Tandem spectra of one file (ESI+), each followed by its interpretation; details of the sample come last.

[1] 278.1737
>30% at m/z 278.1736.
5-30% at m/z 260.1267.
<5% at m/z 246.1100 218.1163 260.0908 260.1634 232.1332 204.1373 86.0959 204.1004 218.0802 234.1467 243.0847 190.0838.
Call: Best ion formula, uncertain: C16H24NO3+. Eluted at 3.2 min.

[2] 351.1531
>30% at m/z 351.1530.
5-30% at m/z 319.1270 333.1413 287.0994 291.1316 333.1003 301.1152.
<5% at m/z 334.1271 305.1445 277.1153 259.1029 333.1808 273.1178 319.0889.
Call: Best ion formula, uncertain: C17H23N2O6+. A better scan would help confirm this. Eluted at 3.4 min.

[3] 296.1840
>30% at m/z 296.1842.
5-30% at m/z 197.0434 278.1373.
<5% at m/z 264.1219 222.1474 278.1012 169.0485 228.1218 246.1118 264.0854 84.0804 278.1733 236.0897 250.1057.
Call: Composition C16H26NO4+; not identified further. A better scan would help confirm this. Eluted at 3.5 min.

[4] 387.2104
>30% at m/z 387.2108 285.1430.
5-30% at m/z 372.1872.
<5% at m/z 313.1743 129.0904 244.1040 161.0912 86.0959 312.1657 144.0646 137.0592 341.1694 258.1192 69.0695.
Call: Ranked ion formulas (unconfirmed): C18H31N2O7+ (score 0.62, explains 94%). Assuming C18H31N2O7+: fragments: 341.1694 C16H25N2O6+, 313.1743 C15H25N2O5+, 285.1430 C13H21N2O5+, 161.0912 C6H13N2O3+, 144.0646 C6H10NO3+, 137.0592 C8H9O2+, 129.0904 C7H13O2+, 86.0959 C5H12N+. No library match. Eluted at 3.6 min.

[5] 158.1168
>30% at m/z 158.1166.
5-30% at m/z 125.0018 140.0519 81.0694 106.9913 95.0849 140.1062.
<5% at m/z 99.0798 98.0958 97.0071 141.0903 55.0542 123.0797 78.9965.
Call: Composition C8H16NO2+; not identified further. Confidence 0.92. Eluted at 3.3 min.
Fragment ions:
158.1166 C8H16NO2+ precursor
141.0903 C8H13O2+ (NH3 lost)
140.1062 C8H14NO+ (H2O lost)
123.0797 C8H11O+ (H2O + NH3 lost)
99.0798 C6H11O+ (C2H5NO lost)
98.0958 C6H12N+ (C2H4O2 lost)
95.0849 C7H11+ (CH5NO2 lost)
81.0694 C6H9+ (C2H7NO2 lost)
55.0542 C4H7+

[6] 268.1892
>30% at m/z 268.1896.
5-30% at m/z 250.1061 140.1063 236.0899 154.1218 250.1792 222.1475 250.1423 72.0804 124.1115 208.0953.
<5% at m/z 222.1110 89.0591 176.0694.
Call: Best ion formula, uncertain: C15H26NO3+. Confidence 0.68. Eluted at 3.5 min.
Fragment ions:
268.1896 C15H26NO3+ precursor
250.1792 C15H24NO2+ (H2O lost)
222.1475 C13H20NO2+ (C2H6O lost)
154.1218 C9H16NO+
140.1063 C8H14NO+
124.1115 C8H14N+
72.0804 C4H10N+

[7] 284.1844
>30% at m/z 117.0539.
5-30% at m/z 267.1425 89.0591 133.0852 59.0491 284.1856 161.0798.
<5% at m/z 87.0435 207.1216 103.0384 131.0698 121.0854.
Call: Best ion formula, uncertain: C15H26NO4+. Confidence 0.70. Eluted at 3.2 min.
Fragment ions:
284.1856 C15H26NO4+ precursor
161.0798 C7H13O4+
117.0539 C5H9O3+
59.0491 C3H7O+

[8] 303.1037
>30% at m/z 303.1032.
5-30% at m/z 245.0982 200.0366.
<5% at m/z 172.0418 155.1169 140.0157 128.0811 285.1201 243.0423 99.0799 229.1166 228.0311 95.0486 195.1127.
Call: Composition C11H20NaO8+; not identified further. This ion alone may not settle the call. Eluted at 3.3 min.

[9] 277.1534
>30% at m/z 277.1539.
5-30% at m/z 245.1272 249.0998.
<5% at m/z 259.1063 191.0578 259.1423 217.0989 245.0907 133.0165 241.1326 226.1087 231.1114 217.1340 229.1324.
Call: Best ion formula, uncertain: C15H21N2O3+. This ion alone may not settle the call. Confidence 0.77. Eluted at 3.3 min.
Fragment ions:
277.1539 C15H21N2O3+ precursor
259.1423 C15H19N2O2+ (H2O lost)
245.1272 C14H17N2O2+ (CH4O lost)
241.1326 C15H17N2O+ (2 H2O lost)
231.1114 C13H15N2O2+ (C2H6O lost)
229.1324 C14H17N2O+ (CH4O2 lost)
226.1087 C14H14N2O+•

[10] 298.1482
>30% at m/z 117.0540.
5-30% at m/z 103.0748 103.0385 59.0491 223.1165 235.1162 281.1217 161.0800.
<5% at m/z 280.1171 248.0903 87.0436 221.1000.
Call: Tentatively COC(=O)COCCOCCOCCOCC(=O)O (C11H20O8, [M+NH4]+). Likely class: Carboxylic acids and derivatives. Confidence 0.57. Eluted at 3.3 min.
Chance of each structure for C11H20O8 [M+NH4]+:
COC(=O)COCCOCCOCCOCC(=O)O 0.57
something else 0.43
Fragment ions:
281.1217 C11H21O8+ (NH3 lost)
235.1162 C10H19O6+ (CH5NO2 lost)
223.1165 C9H19O6+ (C2H5NO2 lost)
161.0800 C7H13O4+
117.0540 C5H9O3+
103.0748 C5H11O2+
103.0385 C4H7O3+
59.0491 C3H7O+

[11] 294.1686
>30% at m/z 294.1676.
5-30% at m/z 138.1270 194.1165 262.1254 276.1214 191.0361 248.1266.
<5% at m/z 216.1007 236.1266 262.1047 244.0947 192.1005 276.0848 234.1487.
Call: Composition C16H24NO4+; not identified further. A better scan would help confirm this. Confidence 0.94. Eluted at 3.3 min.
Fragment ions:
294.1676 C16H24NO4+ precursor
248.1266 C14H18NO3+ (C2H6O lost)
236.1266 C13H18NO3+ (C3H6O lost)
216.1007 C13H14NO2+ (C3H10O2 lost)
194.1165 C11H16NO2+
192.1005 C11H14NO2+
138.1270 C9H16N+

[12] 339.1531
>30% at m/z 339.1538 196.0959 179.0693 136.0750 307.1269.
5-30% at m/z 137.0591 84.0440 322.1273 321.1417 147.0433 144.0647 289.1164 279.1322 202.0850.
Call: [M+H]+ of C16H22N2O6; a weak lead is COC(=O)C(N)CCC(=O)NC(Cc1ccc(O)cc1)C(=O)OC or something close to it. Likely class: Carboxylic acids and derivatives. Confidence 0.52. Eluted at 3.3 min.
Chance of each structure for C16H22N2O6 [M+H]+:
COC(=O)C(N)CCC(=O)NC(Cc1ccc(O)cc1)C(=O)OC 0.24
something else 0.76
Fragment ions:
339.1538 C16H23N2O6+ precursor
322.1273 C16H20NO6+ (NH3 lost)
321.1417 C16H21N2O5+ (H2O lost)
307.1269 C15H19N2O5+ (CH4O lost)
289.1164 C15H17N2O4+ (CH6O2 lost)
279.1322 C14H19N2O4+ (C2H4O2 lost)
202.0850 C12H12NO2+
196.0959 C10H14NO3+
179.0693 C10H11O3+
147.0433 C9H7O2+
144.0647 C6H10NO3+
137.0591 C8H9O2+
136.0750 C8H10NO+
84.0440 C4H6NO+

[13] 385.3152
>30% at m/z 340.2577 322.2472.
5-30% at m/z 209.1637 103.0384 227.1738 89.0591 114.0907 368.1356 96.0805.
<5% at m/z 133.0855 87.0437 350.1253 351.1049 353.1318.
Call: Neutral losses: C2H7N to 340.2577. Fragments with one fitting formula: 114.0907 C6H12NO+, 103.0384 C4H7O3+, 96.0805 C6H10N+, 89.0591 C4H9O2+. Ranked ion formulas (unconfirmed): C20H41N4O3+ (score 0.50, explains 84%). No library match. Eluted at 3.5 min.

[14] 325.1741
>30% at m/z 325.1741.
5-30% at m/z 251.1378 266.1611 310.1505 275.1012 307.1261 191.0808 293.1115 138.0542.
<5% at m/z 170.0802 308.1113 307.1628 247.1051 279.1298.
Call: Ion C16H25N2O5+, likely [M+H]+ of C16H24N2O5; structure open. Confidence 0.84. Eluted at 3.4 min.
Fragment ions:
325.1741 C16H25N2O5+ precursor
310.1505 C15H22N2O5+•
307.1628 C16H23N2O4+ (H2O lost)
266.1611 C14H22N2O3+•
251.1378 C13H19N2O3+ (C3H6O2 lost)
191.0808 C10H11N2O2+
170.0802 C8H12NO3+
138.0542 C7H8NO2+

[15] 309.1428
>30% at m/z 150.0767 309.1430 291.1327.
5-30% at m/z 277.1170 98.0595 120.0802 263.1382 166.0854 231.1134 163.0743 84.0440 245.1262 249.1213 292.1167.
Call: Composition C15H21N2O5+; not identified further. A better scan would help confirm this. Confidence 0.98. Eluted at 3.4 min.
Fragment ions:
309.1430 C15H21N2O5+ precursor
292.1167 C15H18NO5+ (NH3 lost)
291.1327 C15H19N2O4+ (H2O lost)
277.1170 C14H17N2O4+ (CH4O lost)
263.1382 C14H19N2O3+ (CH2O2 lost)
249.1213 C13H17N2O3+ (C2H4O2 lost)
245.1262 C14H17N2O2+ (CH2O2 + H2O lost)
166.0854 C9H12NO2+
163.0743 C10H11O2+
120.0802 C8H10N+
98.0595 C5H8NO+
84.0440 C4H6NO+

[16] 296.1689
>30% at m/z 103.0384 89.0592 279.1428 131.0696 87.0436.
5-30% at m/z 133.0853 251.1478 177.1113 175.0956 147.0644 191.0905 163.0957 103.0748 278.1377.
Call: Tentatively 1,4,7,10,13,16-hexaoxacyclooctadecan-2-one, O=C1COCCOCCOCCOCCOCCO1 (C12H22O7, [M+NH4]+). Confidence 0.66. Eluted at 3.4 min.
Chance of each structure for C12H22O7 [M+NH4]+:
1,4,7,10,13,16-hexaoxacyclooctadecan-2-one, O=C1COCCOCCOCCOCCOCCO1 0.66
something else 0.34
Fragment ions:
279.1428 C12H23O7+ (NH3 lost)
251.1478 C11H23O6+ (CH3NO lost)
191.0905 C8H15O5+
177.1113 C8H17O4+
175.0956 C8H15O4+
163.0957 C7H15O4+
147.0644 C6H11O4+
133.0853 C6H13O3+
131.0696 C6H11O3+
103.0748 C5H11O2+
103.0384 C4H7O3+
89.0592 C4H9O2+
87.0436 C4H7O2+

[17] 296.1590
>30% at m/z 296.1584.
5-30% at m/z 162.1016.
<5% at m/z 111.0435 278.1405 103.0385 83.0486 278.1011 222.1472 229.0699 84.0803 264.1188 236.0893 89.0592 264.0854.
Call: Best ion formula, uncertain: C14H22N3O4+. This ion alone may not settle the call. Confidence 0.73. Eluted at 3.4 min.
Fragment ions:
296.1584 C14H22N3O4+ precursor
222.1472 C13H20NO2+ (CH2N2O2 lost)
162.1016 C9H12N3+
111.0435 C6H7O2+
103.0385 C4H7O3+
84.0803 C5H10N+
83.0486 C5H7O+

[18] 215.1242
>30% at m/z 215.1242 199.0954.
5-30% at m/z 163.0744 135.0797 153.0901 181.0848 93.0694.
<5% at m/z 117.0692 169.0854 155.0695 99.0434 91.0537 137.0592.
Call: Composition C9H20NaO4+; not identified further. This ion alone may not settle the call. Eluted at 3.3 min.

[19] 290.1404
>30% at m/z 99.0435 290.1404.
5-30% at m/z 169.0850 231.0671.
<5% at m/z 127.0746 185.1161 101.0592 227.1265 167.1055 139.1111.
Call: Best ion formula, uncertain: C13H24NO4S+. Confidence 0.60. Eluted at 3.5 min.
Fragment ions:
290.1404 C13H24NO4S+ precursor
231.0671 C10H15O4S+ (C3H9N lost)
169.0850 C9H13O3+
127.0746 C7H11O2+
99.0435 C5H7O2+

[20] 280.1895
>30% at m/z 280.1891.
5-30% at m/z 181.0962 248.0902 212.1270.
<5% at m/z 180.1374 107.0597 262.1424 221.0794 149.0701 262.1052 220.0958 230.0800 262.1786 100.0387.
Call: Best ion formula, uncertain: C16H26NO3+. A better scan would help confirm this. Eluted at 3.3 min.

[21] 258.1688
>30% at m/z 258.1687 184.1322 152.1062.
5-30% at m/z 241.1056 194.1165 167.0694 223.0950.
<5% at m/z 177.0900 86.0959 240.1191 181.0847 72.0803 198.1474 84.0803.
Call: Best ion formula, uncertain: C13H24NO4+. Confidence 0.80. Eluted at 3.5 min.
Fragment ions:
258.1687 C13H24NO4+ precursor
198.1474 C11H20NO2+ (C2H4O2 lost)
194.1165 C11H16NO2+ (C2H8O2 lost)
184.1322 C10H18NO2+ (C3H6O2 lost)
181.0847 C10H13O3+ (C3H11NO lost)
177.0900 C11H13O2+ (C2H11NO2 lost)
152.1062 C9H14NO+
86.0959 C5H12N+
84.0803 C5H10N+
72.0803 C4H10N+

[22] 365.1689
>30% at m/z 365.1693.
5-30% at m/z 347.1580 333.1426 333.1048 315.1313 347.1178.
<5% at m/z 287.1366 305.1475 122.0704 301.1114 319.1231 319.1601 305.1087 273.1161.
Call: Composition C18H25N2O6+; not identified further. A better scan would help confirm this. Confidence 0.96. Eluted at 3.5 min.
Fragment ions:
365.1693 C18H25N2O6+ precursor
347.1580 C18H23N2O5+ (H2O lost)
333.1426 C17H21N2O5+ (CH4O lost)
315.1313 C17H19N2O4+ (CH6O2 lost)
305.1475 C16H21N2O4+ (C2H4O2 lost)
287.1366 C16H19N2O3+ (C2H6O3 lost)

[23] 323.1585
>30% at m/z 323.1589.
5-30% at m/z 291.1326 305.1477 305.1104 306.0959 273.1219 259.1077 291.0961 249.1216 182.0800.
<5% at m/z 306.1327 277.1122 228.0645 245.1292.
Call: Best ion formula, uncertain: C16H23N2O5+. Confidence 0.81. Eluted at 3.5 min.
Fragment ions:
323.1589 C16H23N2O5+ precursor
306.1327 C16H20NO5+ (NH3 lost)
305.1477 C16H21N2O4+ (H2O lost)
291.1326 C15H19N2O4+ (CH4O lost)
273.1219 C15H17N2O3+ (CH6O2 lost)
249.1216 C13H17N2O3+ (C3H6O2 lost)
228.0645 C13H10NO3+ (C3H13NO2 lost)
182.0800 C9H12NO3+

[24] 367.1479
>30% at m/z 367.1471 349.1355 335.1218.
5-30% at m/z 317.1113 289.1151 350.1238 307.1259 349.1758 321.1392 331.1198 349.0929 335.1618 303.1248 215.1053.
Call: Best ion formula, uncertain: C17H23N2O7+. A better scan would help confirm this. Eluted at 3.2 min.

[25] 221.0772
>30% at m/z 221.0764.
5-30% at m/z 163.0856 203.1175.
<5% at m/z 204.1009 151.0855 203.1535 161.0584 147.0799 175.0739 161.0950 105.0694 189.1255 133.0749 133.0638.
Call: Best ion formula, uncertain: C10H14NaO4+. Eluted at 3.2 min.

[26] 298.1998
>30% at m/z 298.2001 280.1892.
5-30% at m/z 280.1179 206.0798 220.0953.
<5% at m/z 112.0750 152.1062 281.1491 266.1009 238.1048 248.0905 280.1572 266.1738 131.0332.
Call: Ion C16H28NO4+, likely [M+H]+ of C16H27NO4; structure open. Confidence 0.86. Eluted at 3.4 min.
Fragment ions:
298.2001 C16H28NO4+ precursor
280.1892 C16H26NO3+ (H2O lost)
266.1738 C15H24NO3+ (CH4O lost)
152.1062 C9H14NO+
131.0332 C5H7O4+
112.0750 C6H10NO+

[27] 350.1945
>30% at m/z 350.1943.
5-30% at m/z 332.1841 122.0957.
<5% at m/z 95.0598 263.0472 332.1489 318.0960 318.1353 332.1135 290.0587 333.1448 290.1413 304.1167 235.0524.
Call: Best ion formula, uncertain: C19H28NO5+. Eluted at 3.5 min.

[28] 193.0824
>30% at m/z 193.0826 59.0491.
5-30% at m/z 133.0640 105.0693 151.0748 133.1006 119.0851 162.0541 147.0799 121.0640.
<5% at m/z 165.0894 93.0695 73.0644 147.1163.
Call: Best ion formula, uncertain: C9H14NaO3+. Confidence 0.53. Eluted at 3.6 min.
Fragment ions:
193.0826 C9H14NaO3+ precursor
151.0748 C9H11O2+ (H3NaO lost)
133.0640 C9H9O+ (H5NaO2 lost)
121.0640 C8H9O+ (CH5NaO2 lost)
119.0851 C9H11+ (H3NaO3 lost)
105.0693 C8H9+ (CH5NaO3 lost)
93.0695 C7H9+
73.0644 C4H9O+
59.0491 C3H7O+

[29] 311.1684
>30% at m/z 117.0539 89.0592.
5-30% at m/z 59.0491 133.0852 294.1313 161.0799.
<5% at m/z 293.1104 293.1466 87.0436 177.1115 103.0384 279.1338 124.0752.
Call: [M+H]+ of C13H26O8; a weak lead is COC(=O)COCCOCCOCCOCCOCCO or something close to it. Confidence 0.52. Eluted at 3.6 min.
Chance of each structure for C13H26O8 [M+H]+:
COC(=O)COCCOCCOCCOCCOCCO 0.44
something else 0.56
Fragment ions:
161.0799 C7H13O4+
133.0852 C6H13O3+
117.0539 C5H9O3+
89.0592 C4H9O2+
59.0491 C3H7O+

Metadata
Source given for the study: environmental samples
Study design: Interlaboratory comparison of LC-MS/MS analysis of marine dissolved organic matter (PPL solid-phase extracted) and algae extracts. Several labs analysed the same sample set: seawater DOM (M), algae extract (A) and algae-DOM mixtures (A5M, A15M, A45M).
Sample: material: algae extract 5% in marine DOM; extract: PPL solid-phase extraction; method: laboratory 30
Study: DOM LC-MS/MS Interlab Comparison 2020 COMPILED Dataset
